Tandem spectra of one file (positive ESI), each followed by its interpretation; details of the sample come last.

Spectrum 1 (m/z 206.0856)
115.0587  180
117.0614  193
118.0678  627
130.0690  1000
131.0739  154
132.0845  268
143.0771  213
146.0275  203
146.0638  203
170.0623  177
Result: Tentative composition C8H16NO3S+. The call may need more than this one scan. Confidence 0.65. Eluted at 213 s.
Fragment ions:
115.0587 = C6H11S+
118.0678 = C5H12NS+
130.0690 = C6H12NS+
132.0845 = C6H14NS+
146.0275 = C5H8NO2S+
146.0638 = C6H12NOS+

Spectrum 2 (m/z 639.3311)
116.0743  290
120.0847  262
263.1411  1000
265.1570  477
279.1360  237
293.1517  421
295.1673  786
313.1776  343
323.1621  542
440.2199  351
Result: Tentative composition C30H47N4O11+. A better scan would help confirm this. Confidence 0.73. Eluted at 215 s.
Fragment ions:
263.1411 = C14H19N2O3+
265.1570 = C14H21N2O3+
279.1360 = C14H19N2O4+
293.1517 = C15H21N2O4+
295.1673 = C15H23N2O4+
313.1776 = C15H25N2O5+
323.1621 = C16H23N2O5+
Chance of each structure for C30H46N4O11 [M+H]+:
CC(C)CC(NC(=O)C(NCC(=O)C(O)C(O)C(O)CO)C(C)O)C(=O)NC(Cc1ccccc1)C(=O)N1CCCC1C(=O)O (in silico) (6%)
CCC(C)C(NC(=O)C(NCC(=O)C(O)C(O)C(O)CO)C(C)O)C(=O)NC(Cc1ccccc1)C(=O)N1CCCC1C(=O)O (in silico) (5%)
not listed (89%)

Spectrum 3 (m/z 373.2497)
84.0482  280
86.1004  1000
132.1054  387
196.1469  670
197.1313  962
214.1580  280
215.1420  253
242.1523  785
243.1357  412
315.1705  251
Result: Tentative composition C17H33N4O5+. A better scan would help confirm this. Confidence 0.64. Eluted at 206 s.
Fragment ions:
197.1313 = C10H17N2O2+
215.1420 = C10H19N2O3+
242.1523 = C11H20N3O3+
243.1357 = C11H19N2O4+
315.1705 = C13H23N4O5+

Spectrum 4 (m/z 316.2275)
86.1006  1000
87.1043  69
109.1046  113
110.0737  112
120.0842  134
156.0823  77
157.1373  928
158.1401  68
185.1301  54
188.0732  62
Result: Ion C15H30N3O4+, likely [M+H]+ of C15H29N3O4; structure open. Much of the strong signal is not assigned to this ion. Eluted at 204 s.

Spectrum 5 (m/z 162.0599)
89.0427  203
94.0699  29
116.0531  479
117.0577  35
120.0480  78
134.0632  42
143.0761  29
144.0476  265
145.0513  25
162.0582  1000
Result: Ion C6H12NO2S+, likely [M+H]+ of C6H11NO2S; structure open. Confidence 0.73. Eluted at 210 s.
Fragment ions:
89.0427 = C4H9S+
116.0531 = C5H10NS+
120.0480 = C4H10NOS+
134.0632 = C5H12NOS+
144.0476 = C6H10NOS+
162.0582 = precursor

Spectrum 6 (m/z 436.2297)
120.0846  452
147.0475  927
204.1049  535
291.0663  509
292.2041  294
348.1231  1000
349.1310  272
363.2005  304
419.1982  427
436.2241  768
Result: Tentative composition C25H30N3O4+. A better scan would help confirm this. Confidence 0.67. Eluted at 224 s.
Fragment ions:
204.1049 = C12H14NO2+
291.0663 = C18H11O4+
348.1231 = C21H18NO4+
363.2005 = C24H27O3+
419.1982 = C25H27N2O4+
436.2241 = precursor

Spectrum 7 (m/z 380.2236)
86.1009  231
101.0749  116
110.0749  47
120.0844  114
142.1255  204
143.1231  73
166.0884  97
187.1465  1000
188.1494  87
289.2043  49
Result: Tentative composition C19H30N3O5+. A better scan would help confirm this. Confidence 0.60. Eluted at 214 s.
Fragment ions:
166.0884 = C9H12NO2+
187.1465 = C9H19N2O2+

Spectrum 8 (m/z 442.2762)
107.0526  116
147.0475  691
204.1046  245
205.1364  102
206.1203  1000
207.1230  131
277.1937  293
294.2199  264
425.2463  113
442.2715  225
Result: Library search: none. Tentative formulas, best first: C22H40N3O4S+, score 0.59. Top candidate: [M+H]+ of C22H39N3O4S. If C22H40N3O4S+: fragments: 425.2463 C22H37N2O4S+, 294.2199 C16H28N3O2+, 147.0475 C6H11O2S+, 107.0526 C4H11OS+. Eluted at 218 s.

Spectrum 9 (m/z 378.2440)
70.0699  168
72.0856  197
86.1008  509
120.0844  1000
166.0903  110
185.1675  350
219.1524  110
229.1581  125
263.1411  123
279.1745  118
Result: Tentative composition C20H32N3O4+. A better scan would help confirm this. Much of the strong signal is not assigned to this ion. Eluted at 230 s.

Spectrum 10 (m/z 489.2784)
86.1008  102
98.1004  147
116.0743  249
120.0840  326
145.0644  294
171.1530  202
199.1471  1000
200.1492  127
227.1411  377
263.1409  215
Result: Tentative composition C25H37N4O6+. Confidence 0.64. Eluted at 223 s.
Fragment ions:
199.1471 = C10H19N2O2+
227.1411 = C11H19N2O3+
263.1409 = C14H19N2O3+

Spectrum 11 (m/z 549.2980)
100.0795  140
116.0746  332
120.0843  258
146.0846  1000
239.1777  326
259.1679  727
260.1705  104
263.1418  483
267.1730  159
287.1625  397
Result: Tentative composition C27H41N4O8+. A better scan would help confirm this. Confidence 0.67. Eluted at 230 s.
Fragment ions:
239.1777 = C13H23N2O2+
259.1679 = C12H23N2O4+
263.1418 = C14H19N2O3+
267.1730 = C14H23N2O3+
287.1625 = C13H23N2O5+

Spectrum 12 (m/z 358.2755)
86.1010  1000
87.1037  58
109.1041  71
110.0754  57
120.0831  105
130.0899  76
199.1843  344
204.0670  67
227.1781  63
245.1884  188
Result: Tentative composition C18H36N3O4+. A better scan would help confirm this. Much of the strong signal is not assigned to this ion. Eluted at 230 s.

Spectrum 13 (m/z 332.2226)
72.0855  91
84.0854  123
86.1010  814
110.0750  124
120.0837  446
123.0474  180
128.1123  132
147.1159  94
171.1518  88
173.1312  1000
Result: Tentative composition C15H30N3O5+. A better scan would help confirm this. Much of the strong signal is not assigned to this ion. Eluted at 204 s.

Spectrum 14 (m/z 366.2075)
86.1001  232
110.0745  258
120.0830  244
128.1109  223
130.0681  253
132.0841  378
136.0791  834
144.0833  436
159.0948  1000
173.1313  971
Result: Tentative composition C18H28N3O5+. A better scan would help confirm this. Much of the strong signal is not assigned to this ion. Eluted at 196 s.

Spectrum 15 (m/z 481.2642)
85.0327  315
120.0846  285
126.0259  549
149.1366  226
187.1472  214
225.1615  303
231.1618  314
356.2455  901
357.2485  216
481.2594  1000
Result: Tentative composition C21H41N2O8S+. A better scan would help confirm this. Confidence 0.51. Eluted at 236 s.
Fragment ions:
120.0846 = C5H14NS+
225.1615 = C12H21N2O2+
231.1618 = C12H23O4+
356.2455 = C19H34NO5+
481.2594 = precursor
Chance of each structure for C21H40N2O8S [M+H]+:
C[N+](C)(C)CC(CC(=O)[O-])OC(=O)CCCCCCCCCCC(=O)NCCS(=O)(=O)O (in silico) (10%)
not listed (90%)

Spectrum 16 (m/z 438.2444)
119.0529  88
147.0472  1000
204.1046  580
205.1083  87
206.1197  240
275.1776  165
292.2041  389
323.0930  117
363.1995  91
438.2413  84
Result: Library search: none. Tentative formulas, best first: C22H36N3O4S+, score 0.11. Eluted at 221 s.

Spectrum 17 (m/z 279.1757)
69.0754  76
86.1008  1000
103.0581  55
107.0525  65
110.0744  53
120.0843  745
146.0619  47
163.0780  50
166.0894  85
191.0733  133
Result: Tentative composition C20H23O+. May be an in-source fragment. Much of the strong signal is not assigned to this ion. Eluted at 200 s.

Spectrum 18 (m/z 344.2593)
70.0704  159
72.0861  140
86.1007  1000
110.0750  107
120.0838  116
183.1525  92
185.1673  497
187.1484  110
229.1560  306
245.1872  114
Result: Tentative composition C17H34N3O4+. A better scan would help confirm this. Much of the strong signal is not assigned to this ion. Eluted at 212 s.

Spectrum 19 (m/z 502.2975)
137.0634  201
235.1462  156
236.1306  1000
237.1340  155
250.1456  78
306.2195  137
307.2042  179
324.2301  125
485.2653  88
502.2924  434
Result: Tentative composition C27H40N3O6+. Confidence 0.60. Eluted at 217 s.
Fragment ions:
235.1462 = C13H19N2O2+
236.1306 = C13H18NO3+
250.1456 = C14H20NO3+
306.2195 = C17H28N3O2+
307.2042 = C17H27N2O3+
324.2301 = C17H30N3O3+
485.2653 = C27H37N2O6+
502.2924 = precursor
Chance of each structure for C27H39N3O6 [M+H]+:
COc1cc(CCC(=O)NCCCN(CCCCN)C(=O)CCc2ccc(O)c(OC)c2)ccc1O (in silico) (9%)
COc1cc(CCC(=O)NCCCCNCCCNC(=O)CCc2ccc(O)c(OC)c2)ccc1O (in silico) (4%)
not listed (87%)

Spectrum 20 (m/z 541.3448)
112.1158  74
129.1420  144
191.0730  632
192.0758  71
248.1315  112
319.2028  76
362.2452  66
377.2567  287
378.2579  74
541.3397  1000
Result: Ion C30H45N4O5+, likely [M+H]+ of C30H44N4O5; structure open. Confidence 0.87. Eluted at 202 s.
Fragment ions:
191.0730 = C11H11O3+
248.1315 = C14H18NO3+
319.2028 = C18H27N2O3+
362.2452 = C20H32N3O3+
377.2567 = C20H33N4O3+
541.3397 = precursor

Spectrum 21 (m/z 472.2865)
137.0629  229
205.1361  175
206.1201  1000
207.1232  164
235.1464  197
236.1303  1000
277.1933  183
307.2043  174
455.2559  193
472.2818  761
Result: Tentative composition C26H38N3O5+. A better scan would help confirm this. Confidence 0.65. Eluted at 212 s.
Fragment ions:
205.1361 = C12H17N2O+
206.1201 = C12H16NO2+
235.1464 = C13H19N2O2+
236.1303 = C13H18NO3+
277.1933 = C16H25N2O2+
307.2043 = C17H27N2O3+
455.2559 = C26H35N2O5+
472.2818 = precursor

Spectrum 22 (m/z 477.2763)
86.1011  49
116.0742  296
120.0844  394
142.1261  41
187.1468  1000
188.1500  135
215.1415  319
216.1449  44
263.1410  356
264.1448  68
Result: Tentative composition C24H37N4O6+. A better scan would help confirm this. Confidence 0.71. Eluted at 225 s.
Fragment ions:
187.1468 = C9H19N2O2+
215.1415 = C10H19N2O3+
263.1410 = C14H19N2O3+
Chance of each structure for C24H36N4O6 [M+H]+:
CC(C)CC(NC(=O)C(N)C(C)O)C(=O)NC(Cc1ccccc1)C(=O)N1CCCC1C(=O)O (in silico) (6%)
CCC(C)C(NC(=O)C(N)C(C)O)C(=O)NC(Cc1ccccc1)C(=O)N1CCCC1C(=O)O (in silico) (5%)
not listed (89%)

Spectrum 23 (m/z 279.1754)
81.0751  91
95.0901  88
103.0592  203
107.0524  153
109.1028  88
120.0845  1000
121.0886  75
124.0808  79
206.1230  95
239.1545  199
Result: Tentative composition C20H23O+. May be an in-source fragment. Much of the strong signal is not assigned to this ion. Eluted at 239 s.

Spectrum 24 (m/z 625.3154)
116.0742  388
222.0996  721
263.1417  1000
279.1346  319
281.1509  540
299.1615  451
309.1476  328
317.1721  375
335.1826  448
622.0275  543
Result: Tentative composition C29H45N4O11+. A better scan would help confirm this. Confidence 0.63. Eluted at 228 s.
Fragment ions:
222.0996 = C8H16NO6+
263.1417 = C14H19N2O3+
279.1346 = C14H19N2O4+
281.1509 = C14H21N2O4+
299.1615 = C14H23N2O5+
317.1721 = C14H25N2O6+

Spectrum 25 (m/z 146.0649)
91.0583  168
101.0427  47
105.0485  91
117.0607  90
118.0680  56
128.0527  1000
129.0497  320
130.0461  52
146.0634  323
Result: Tentative composition C6H12NOS+. A better scan would help confirm this. Confidence 0.67. Eluted at 193 s.
Fragment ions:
91.0583 = C4H11S+
101.0427 = C5H9S+
118.0680 = C5H12NS+
128.0527 = C6H10NS+
146.0634 = precursor

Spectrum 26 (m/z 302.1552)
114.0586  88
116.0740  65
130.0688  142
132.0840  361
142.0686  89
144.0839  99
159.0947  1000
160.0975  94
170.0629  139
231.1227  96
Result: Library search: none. Tentative formulas, best first: C13H24N3O3S+, score 0.70. Top candidate: [M+H]+ of C13H23N3O3S. If C13H24N3O3S+: fragments: 170.0629 C8H12NOS+, 159.0947 C7H15N2S+, 144.0839 C7H14NS+, 142.0686 C7H12NS+, 132.0840 C6H14NS+, 130.0688 C6H12NS+. Eluted at 198 s.

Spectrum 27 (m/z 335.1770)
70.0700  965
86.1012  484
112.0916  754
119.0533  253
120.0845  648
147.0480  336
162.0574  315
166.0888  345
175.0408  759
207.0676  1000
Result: Tentative composition C16H23N4O4+. Much of the strong signal is not assigned to this ion. Eluted at 210 s.

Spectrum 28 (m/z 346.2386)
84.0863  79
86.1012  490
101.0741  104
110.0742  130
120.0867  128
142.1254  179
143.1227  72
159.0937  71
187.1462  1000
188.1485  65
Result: Tentative composition C16H32N3O5+. A better scan would help confirm this. Confidence 0.71. Eluted at 202 s.
Fragment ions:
159.0937 = C10H11N2+
187.1462 = C9H19N2O2+

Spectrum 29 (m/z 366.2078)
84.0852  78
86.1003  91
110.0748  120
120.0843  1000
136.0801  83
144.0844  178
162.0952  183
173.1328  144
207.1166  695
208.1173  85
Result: Tentative composition C18H28N3O5+. A better scan would help confirm this. Much of the strong signal is not assigned to this ion. Eluted at 219 s.

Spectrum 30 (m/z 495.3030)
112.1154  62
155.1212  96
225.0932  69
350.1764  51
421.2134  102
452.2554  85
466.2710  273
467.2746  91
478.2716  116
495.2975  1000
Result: Tentative composition C28H39N4O4+. A better scan would help confirm this. Confidence 0.73. Eluted at 197 s.
Fragment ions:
225.0932 = C15H13O2+
350.1764 = C22H24NO3+
421.2134 = C25H29N2O4+
452.2554 = C26H34N3O4+
466.2710 = C27H36N3O4+
478.2716 = C28H36N3O4+
495.2975 = precursor
Chance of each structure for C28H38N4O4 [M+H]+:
O=C1CC2NCCCNCCCCN(CCCN1)C(=O)CCc1ccc(O)c(c1)Oc1ccc2cc1 (in silico) (11%)
not listed (89%)

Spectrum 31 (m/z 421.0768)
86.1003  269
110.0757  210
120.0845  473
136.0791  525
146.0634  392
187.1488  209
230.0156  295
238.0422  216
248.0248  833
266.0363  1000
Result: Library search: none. Formula: undetermined. Eluted at 195 s.

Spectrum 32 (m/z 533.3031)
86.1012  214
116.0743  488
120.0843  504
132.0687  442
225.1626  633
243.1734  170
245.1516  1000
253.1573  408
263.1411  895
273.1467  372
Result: Ion C27H41N4O7+, likely [M+H]+ of C27H40N4O7; structure open. Confidence 0.73. Eluted at 227 s.
Fragment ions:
225.1626 = C12H21N2O2+
243.1734 = C12H23N2O3+
245.1516 = C11H21N2O4+
253.1573 = C13H21N2O3+
263.1411 = C14H19N2O3+
273.1467 = C12H21N2O5+

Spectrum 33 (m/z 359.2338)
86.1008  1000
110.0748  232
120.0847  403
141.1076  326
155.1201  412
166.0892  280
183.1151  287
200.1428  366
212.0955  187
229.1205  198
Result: Tentative composition C16H31N4O5+. A better scan would help confirm this. Much of the strong signal is not assigned to this ion. Eluted at 205 s.

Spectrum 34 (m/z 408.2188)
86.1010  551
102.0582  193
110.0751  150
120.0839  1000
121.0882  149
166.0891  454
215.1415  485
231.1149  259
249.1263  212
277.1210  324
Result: The ion is C20H30N3O6+. Much of the strong signal is not assigned to this ion. Eluted at 219 s.

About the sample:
Organism: Mus musculus
MS platform: impact
Preparation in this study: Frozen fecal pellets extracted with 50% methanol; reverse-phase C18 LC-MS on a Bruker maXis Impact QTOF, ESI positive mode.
Health: healthy
Latitude and longitude as deposited: 32.84 N, 117.26 W
Material: feces
Infection phase: post
Method: LC-MS C18 positive ESI, maXis Impact
Time: day 10 post-infection
Extract: 50% methanol
Treatment: uninfected control
Accession: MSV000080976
